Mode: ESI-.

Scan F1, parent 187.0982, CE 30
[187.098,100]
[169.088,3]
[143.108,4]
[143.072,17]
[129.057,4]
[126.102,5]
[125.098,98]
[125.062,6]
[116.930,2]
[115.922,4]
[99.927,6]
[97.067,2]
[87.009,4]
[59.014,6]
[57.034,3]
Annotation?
Best ion formula, uncertain: C9H15O4-. This spectrum alone may not be enough to confirm it. Confidence 0.70. Retention time: 21.6 min.
Peak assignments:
m/z 59.014 C2H3O2-
m/z 87.009 C3H3O3-
m/z 125.062 C7H9O2-
m/z 125.098 C8H13O-
m/z 143.072 C7H11O3-
m/z 143.108 C8H15O2-
m/z 187.098 C9H15O4- (precursor)

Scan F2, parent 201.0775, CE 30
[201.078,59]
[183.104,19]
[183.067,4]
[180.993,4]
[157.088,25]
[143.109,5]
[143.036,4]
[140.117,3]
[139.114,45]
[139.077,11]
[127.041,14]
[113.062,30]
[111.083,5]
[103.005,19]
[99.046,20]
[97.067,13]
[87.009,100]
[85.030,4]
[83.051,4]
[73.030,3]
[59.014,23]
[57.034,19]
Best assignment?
Best ion formula, uncertain: C9H13O5-. Confidence 0.85. Retention time: 22.2 min.
Peak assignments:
m/z 57.034 C3H5O-
m/z 59.014 C2H3O2-
m/z 83.051 C5H7O-
m/z 87.009 C3H3O3-
m/z 97.067 C6H9O-
m/z 111.083 C7H11O-
m/z 127.041 C6H7O3-
m/z 139.077 C8H11O2-
m/z 157.088 C8H13O3-
m/z 201.078 C9H13O5- (precursor)

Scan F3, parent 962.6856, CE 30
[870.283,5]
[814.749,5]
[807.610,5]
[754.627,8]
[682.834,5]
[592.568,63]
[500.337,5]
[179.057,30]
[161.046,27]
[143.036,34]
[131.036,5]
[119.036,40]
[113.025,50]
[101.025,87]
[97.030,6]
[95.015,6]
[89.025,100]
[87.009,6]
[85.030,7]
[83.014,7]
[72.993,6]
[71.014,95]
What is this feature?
By mass alone: 89.025 C3H5O3-, 87.009 C3H3O3-, 85.030 C4H5O2-, 83.014 C4H3O2-, 72.993 C2HO3-, 71.014 C3H3O2-. Retention time: 22.2 min.

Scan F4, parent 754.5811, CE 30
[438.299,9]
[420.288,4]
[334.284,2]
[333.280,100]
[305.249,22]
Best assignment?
Candidate ion formulas, none certain: C43H80NO9- (94% of fragment height). Retention time: 22.5 min.

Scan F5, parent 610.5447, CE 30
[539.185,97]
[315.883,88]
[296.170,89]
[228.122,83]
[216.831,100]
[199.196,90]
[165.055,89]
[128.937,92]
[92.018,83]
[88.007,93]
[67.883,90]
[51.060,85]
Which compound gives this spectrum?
Composition C37H72NO5-; not identified further. A better scan would help confirm this. Much of the strong signal is not assigned to this ion. Retention time: 21.6 min.

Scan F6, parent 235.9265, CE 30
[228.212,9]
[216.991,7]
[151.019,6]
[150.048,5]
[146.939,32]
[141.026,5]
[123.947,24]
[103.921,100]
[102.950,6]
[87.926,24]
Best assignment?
Reads as inorganic or metal-containing ion. Confidence 0.80. Retention time: 22.3 min.

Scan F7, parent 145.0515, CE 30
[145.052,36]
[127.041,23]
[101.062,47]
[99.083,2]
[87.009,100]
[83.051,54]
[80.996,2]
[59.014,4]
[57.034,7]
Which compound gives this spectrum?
Best ion formula, uncertain: C6H9O4-. Confidence 0.90. Retention time: 21.8 min.
Peak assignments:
m/z 57.034 C3H5O-
m/z 59.014 C2H3O2-
m/z 83.051 C5H7O-
m/z 87.009 C3H3O3-
m/z 101.062 C5H9O2-
m/z 127.041 C6H7O3-
m/z 145.052 C6H9O4- (precursor)

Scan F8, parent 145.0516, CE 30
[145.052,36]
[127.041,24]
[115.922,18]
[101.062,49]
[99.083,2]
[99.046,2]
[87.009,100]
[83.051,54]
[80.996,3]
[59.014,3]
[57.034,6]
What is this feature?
Best ion formula, uncertain: C6H9O4-. Confidence 0.90. Retention time: 22.5 min.
Peak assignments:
m/z 57.034 C3H5O-
m/z 83.051 C5H7O-
m/z 87.009 C3H3O3-
m/z 101.062 C5H9O2-
m/z 127.041 C6H7O3-
m/z 145.052 C6H9O4- (precursor)

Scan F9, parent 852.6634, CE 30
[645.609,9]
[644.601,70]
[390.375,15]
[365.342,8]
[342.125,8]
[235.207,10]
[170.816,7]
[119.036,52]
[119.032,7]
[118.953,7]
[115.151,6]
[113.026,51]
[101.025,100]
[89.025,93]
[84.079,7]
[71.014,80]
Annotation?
By mass alone: 89.025 C3H5O3-, 71.014 C3H3O2-. Retention time: 22.2 min.

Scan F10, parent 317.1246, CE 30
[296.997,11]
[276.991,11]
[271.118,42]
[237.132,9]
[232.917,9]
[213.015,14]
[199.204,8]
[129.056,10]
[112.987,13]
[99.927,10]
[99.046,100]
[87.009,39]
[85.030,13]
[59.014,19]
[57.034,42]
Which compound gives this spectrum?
Composition C14H21O8-; not identified further. A better scan would help confirm this. Confidence 0.92. Retention time: 22.1 min.
Peak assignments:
m/z 57.034 C3H5O-
m/z 59.014 C2H3O2-
m/z 85.030 C4H5O2-
m/z 87.009 C3H3O3-
m/z 129.056 C6H9O3-
m/z 271.118 C13H19O6-

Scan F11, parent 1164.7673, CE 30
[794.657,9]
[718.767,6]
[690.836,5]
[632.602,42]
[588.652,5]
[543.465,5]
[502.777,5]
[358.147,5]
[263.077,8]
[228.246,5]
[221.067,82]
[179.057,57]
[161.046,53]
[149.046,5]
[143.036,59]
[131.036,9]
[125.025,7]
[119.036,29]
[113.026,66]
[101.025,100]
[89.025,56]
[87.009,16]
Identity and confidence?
C60H110NO20-; most likely C59H109NO18 as [M+HCOO]-. No structure assigned. Confidence 0.94. Retention time: 22.3 min.
Chance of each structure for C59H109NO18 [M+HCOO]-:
CCCCCCCCC=CCCCCCCCC(=O)NC(COC1OC(CO)C(OC2OC(CO)C(OC3OC(CO)C(O)C(O)C3O)C(O)C2O)C(O)C1O)C(O)C=CCCCCCCCCCCCCCCCCCC: 0.10
CCCCCCCCCC=CCCCCCCCC(=O)NC(COC1OC(CO)C(OC2OC(CO)C(OC3OC(CO)C(O)C(O)C3O)C(O)C2O)C(O)C1O)C(O)C=CCCCCCCCCCCCCCCCCC: 0.05
CCCCCCCCC=CCCCCCCCCCC(=O)NC(COC1OC(CO)C(OC2OC(CO)C(OC3OC(CO)C(O)C(O)C3O)C(O)C2O)C(O)C1O)C(O)C=CCCCCCCCCCCCCCCCC: 0.04
CCCCCCCCCC=CCCCCCCCCCC(=O)NC(COC1OC(CO)C(OC2OC(CO)C(OC3OC(CO)C(O)C(O)C3O)C(O)C2O)C(O)C1O)C(O)C=CCCCCCCCCCCCCCCC: 0.04
CCCCCC=CCCCCCCCC(=O)NC(COC1OC(CO)C(OC2OC(CO)C(OC3OC(CO)C(O)C(O)C3O)C(O)C2O)C(O)C1O)C(O)C=CCCCCCCCCCCCCCCCCCCCCC: 0.04
not listed: 0.73
Peak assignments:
m/z 87.009 C3H3O3-
m/z 89.025 C3H5O3-
m/z 101.025 C4H5O3-
m/z 119.036 C4H7O4-
m/z 125.025 C6H5O3-
m/z 131.036 C5H7O4-
m/z 143.036 C6H7O4-
m/z 149.046 C5H9O5-
m/z 161.046 C6H9O5-
m/z 179.057 C6H11O6-
m/z 221.067 C8H13O7-
m/z 263.077 C10H15O8-

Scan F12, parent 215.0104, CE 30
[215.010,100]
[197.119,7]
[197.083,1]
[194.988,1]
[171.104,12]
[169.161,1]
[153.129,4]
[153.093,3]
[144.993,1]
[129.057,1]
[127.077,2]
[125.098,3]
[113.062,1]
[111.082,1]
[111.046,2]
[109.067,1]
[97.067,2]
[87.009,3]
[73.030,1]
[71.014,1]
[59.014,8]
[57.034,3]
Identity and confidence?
By mass alone: 87.009 C3H3O3-, 73.030 C3H5O2-, 71.014 C3H3O2-, 59.014 C2H3O2-, 57.034 C3H5O-. The spectrum may be mixed. Retention time: 22.1 min.

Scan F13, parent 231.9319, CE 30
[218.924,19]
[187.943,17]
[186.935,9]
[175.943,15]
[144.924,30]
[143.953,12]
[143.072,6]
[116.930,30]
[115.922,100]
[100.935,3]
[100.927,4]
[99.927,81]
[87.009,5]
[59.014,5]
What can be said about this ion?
Reads as inorganic or metal-containing ion. Confidence 0.80. Retention time: 22.1 min.

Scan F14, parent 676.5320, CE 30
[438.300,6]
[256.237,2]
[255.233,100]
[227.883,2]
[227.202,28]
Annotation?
C37H75NO7P-; most likely C37H76NO7P as [M-H]-. No structure assigned. Confidence 0.99. Retention time: 21.7 min.
Peak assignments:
m/z 227.202 C14H27O2-
m/z 255.233 C16H31O2-
m/z 438.300 C21H45NO6P-

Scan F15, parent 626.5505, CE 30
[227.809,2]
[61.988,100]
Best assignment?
Candidate ion formulas, none certain: C41H72NO3- (50% of fragment height). Retention time: 22.2 min.

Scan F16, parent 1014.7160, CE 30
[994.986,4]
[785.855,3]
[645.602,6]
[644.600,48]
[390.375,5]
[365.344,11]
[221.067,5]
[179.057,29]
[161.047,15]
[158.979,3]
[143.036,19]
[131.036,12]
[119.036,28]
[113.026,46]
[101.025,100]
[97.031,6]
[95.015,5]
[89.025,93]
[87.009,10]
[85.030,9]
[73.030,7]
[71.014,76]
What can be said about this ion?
By mass alone: 89.025 C3H5O3-, 87.009 C3H3O3-, 85.030 C4H5O2-, 73.030 C3H5O2-, 71.014 C3H3O2-. Retention time: 21.8 min.

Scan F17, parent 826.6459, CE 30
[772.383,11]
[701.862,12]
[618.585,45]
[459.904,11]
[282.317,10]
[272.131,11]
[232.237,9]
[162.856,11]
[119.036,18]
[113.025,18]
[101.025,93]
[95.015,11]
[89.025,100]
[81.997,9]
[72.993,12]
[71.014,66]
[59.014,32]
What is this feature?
By mass alone: 89.025 C3H5O3-, 72.993 C2HO3-, 71.014 C3H3O2-, 59.014 C2H3O2-. Retention time: 22.2 min.

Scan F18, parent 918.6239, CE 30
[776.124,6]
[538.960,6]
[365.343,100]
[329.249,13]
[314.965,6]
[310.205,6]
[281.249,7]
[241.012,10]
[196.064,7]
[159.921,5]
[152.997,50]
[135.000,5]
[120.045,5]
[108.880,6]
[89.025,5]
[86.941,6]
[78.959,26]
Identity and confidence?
Best ion formula, uncertain: C52H89NO10P-. Confidence 0.76. Retention time: 22.3 min.
Peak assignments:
m/z 78.959 O3P-
m/z 89.025 C3H5O3-
m/z 120.045 C7H6NO-
m/z 152.997 C3H6O5P-
m/z 241.012 C6H10O8P-
m/z 281.249 C18H33O2-
m/z 329.249 C22H33O2-
m/z 365.343 C24H45O2-

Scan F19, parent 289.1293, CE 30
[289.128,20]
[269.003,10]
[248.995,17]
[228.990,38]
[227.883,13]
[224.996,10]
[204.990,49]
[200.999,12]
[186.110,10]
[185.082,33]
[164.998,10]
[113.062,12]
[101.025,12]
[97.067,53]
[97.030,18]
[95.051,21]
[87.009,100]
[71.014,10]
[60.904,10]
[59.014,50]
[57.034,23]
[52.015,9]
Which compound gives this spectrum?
Best ion formula, uncertain: C13H21O7-. A better scan would help confirm this. Confidence 0.71. Retention time: 21.7 min.
Peak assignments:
m/z 57.034 C3H5O-
m/z 59.014 C2H3O2-
m/z 71.014 C3H3O2-
m/z 87.009 C3H3O3-
m/z 95.051 C6H7O-
m/z 97.030 C5H5O2-
m/z 97.067 C6H9O-
m/z 101.025 C4H5O3-
m/z 185.082 C9H13O4-
m/z 289.128 C13H21O7- (precursor)

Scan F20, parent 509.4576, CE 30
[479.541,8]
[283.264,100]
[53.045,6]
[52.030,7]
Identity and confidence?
C32H61O4-; most likely C32H62O4 as [M-H]-. No structure assigned. Confidence 0.72. Retention time: 22.3 min.
Chance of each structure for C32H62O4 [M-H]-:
3-octadecanoyloxytetradecanoic acid, CCCCCCCCCCCCCCCCCC(=O)OC(CCCCCCCCCCC)CC(=O)O: 0.24
9-octadecanoyloxytetradecanoic acid, CCCCCCCCCCCCCCCCCC(=O)OC(CCCCC)CCCCCCCC(=O)O: 0.13
7-octadecanoyloxytetradecanoic acid, CCCCCCCCCCCCCCCCCC(=O)OC(CCCCCCC)CCCCCC(=O)O: 0.12
8-octadecanoyloxytetradecanoic acid, CCCCCCCCCCCCCCCCCC(=O)OC(CCCCCC)CCCCCCC(=O)O: 0.12
5-octadecanoyloxytetradecanoic acid, CCCCCCCCCCCCCCCCCC(=O)OC(CCCCCCCCC)CCCC(=O)O: 0.11
not listed: 0.28
Peak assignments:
m/z 283.264 C18H35O2-

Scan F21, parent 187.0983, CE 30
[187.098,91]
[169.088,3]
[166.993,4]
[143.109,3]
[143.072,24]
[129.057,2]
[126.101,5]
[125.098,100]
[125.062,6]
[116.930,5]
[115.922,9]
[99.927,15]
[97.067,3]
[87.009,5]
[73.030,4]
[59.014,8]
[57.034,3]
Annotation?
Best ion formula, uncertain: C9H15O4-. This spectrum alone may not be enough to confirm it. Confidence 0.70. Retention time: 22.2 min.
Peak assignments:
m/z 59.014 C2H3O2-
m/z 87.009 C3H3O3-
m/z 125.062 C7H9O2-
m/z 125.098 C8H13O-
m/z 143.072 C7H11O3-
m/z 187.098 C9H15O4- (precursor)

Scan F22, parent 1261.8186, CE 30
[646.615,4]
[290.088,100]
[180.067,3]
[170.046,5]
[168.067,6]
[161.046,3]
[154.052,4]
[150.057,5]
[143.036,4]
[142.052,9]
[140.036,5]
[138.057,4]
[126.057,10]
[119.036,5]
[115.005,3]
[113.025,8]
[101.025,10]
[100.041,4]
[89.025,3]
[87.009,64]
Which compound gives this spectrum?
C65H117N2O21-; most likely C65H118N2O21 as [M-H]-. No structure assigned. Likely class: Sphingolipids. Confidence 0.88. Retention time: 22.1 min.
Chance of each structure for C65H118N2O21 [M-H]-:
GM3 d18:1/24:1, CCCCCCCCC=CCCCCCCCCCCCCCC(=O)NC(COC1OC(CO)C(OC2OC(CO)C(O)C(OC3(C(=O)O)CC(O)C(NC(C)=O)C(C(O)C(O)CO)O3)C2O)C(O)C1O)C(O)C=CCCCCCCCCCCCCC: 0.18
GM3 d20:1/22:1, CCCCCCCCC=CCCCCCCCCCCCC(=O)NC(COC1OC(CO)C(OC2OC(CO)C(O)C(OC3(C(=O)O)CC(O)C(NC(C)=O)C(C(O)C(O)CO)O3)C2O)C(O)C1O)C(O)C=CCCCCCCCCCCCCCCC: 0.12
CCCCCCC=CCCCCCCCCCC(=O)NC(COC1OC(CO)C(OC2OC(CO)C(O)C(OC3(C(=O)O)CC(O)C(NC(C)=O)C(C(O)C(O)CO)O3)C2O)C(O)C1O)C(O)C=CCCCCCCCCCCCCCCCCCCC: 0.04
not listed: 0.66
Peak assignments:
m/z 87.009 C3H3O3-
m/z 101.025 C4H5O3-
m/z 113.025 C5H5O3-
m/z 119.036 C4H7O4-
m/z 126.057 C6H8NO2-
m/z 140.036 C6H6NO3-
m/z 142.052 C6H8NO3-
m/z 143.036 C6H7O4-
m/z 150.057 C8H8NO2-
m/z 168.067 C8H10NO3-
m/z 170.046 C7H8NO4-
m/z 290.088 C11H16NO8-

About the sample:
Source: Homo sapiens
Instrument: Thermo Q Exactive Orbitrap
Strain: MiaPaCa-2
Extract: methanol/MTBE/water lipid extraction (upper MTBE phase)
Material: pancreatic cancer cells
Sample: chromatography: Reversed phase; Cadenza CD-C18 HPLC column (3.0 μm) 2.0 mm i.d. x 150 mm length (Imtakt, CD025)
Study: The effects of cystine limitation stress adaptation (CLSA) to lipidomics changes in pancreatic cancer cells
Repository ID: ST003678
